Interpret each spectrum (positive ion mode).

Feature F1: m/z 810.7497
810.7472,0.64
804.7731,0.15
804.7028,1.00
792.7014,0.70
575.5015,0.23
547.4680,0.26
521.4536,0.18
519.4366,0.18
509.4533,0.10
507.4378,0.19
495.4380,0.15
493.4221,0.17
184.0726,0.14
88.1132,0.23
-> Ion formula probably C50H100NO6+. A better scan would help confirm this. Much of the strong signal is not assigned to this ion. It comes off at 9.8 min.

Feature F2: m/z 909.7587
909.7609,0.20 <C57H101N2O6+ (precursor)>
894.7486,0.21
877.7220,0.20
859.7112,0.03
599.5003,0.71
597.4843,1.00
595.4656,0.06 <C34H63N2O6+>
-> Ion formula probably C57H101N2O6+. This ion alone may not settle the call. It comes off at 9.9 min.

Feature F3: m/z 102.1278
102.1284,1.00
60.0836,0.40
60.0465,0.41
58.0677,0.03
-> Ion formula probably C6H16N+. It comes off at 9.9 min.

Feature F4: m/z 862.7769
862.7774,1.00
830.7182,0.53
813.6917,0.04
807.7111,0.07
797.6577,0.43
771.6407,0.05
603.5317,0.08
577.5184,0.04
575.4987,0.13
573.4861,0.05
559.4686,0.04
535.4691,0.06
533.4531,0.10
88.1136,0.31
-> Ion formula probably C54H104NO6+. A better scan would help confirm this. Much of the strong signal is not assigned to this ion. It comes off at 9.9 min.

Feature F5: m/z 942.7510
942.7496,1.00 <C61H100NO6+ (precursor)>
925.7182,0.04
918.7482,1.00
901.7186,0.13
623.4987,0.16 <C41H67O4+>
621.4838,0.22 <C41H65O4+>
619.5277,0.06
599.4997,0.27 <C39H67O4+>
597.4843,0.26 <C39H65O4+>
573.4861,0.04
337.2730,0.05 <C21H37O3+>
-> The ion is C61H100NO6+. Likely class: Glycerolipids. It comes off at 9.8 min.

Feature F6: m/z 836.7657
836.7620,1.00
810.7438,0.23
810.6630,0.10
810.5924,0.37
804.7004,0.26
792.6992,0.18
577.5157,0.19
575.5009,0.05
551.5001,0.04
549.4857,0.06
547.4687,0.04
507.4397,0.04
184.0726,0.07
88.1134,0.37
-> Ion formula probably C52H102NO6+. It comes off at 9.8 min.

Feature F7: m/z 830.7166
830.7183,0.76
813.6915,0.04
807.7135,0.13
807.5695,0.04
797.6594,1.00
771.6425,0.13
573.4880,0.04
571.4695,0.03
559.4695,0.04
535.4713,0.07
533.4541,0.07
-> The ion is C52H96NO6+. Much of the strong signal is not assigned to this ion. It comes off at 9.9 min.

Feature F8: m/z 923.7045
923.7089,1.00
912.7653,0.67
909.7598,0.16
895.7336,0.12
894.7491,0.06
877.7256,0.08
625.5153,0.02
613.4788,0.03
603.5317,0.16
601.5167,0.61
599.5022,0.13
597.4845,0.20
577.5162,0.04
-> The ion is C59H96NaO6+. This ion alone may not settle the call. It comes off at 9.9 min.

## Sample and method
Run details: run type: pooled QC
Project: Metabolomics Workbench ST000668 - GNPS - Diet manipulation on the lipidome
